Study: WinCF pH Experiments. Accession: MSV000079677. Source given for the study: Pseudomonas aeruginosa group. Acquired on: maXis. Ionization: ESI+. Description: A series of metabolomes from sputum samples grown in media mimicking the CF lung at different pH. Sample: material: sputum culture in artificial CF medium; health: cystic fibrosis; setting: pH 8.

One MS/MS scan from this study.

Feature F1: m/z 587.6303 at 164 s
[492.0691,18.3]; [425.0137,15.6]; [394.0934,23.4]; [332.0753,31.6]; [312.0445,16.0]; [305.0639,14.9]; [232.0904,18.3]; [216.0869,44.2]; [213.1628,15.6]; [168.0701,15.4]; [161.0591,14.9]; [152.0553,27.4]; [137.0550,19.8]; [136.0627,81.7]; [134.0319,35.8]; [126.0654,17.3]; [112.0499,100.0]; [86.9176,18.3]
By mass alone: 126.0654 C5H8N3O+, 112.0499 C4H6N3O+.
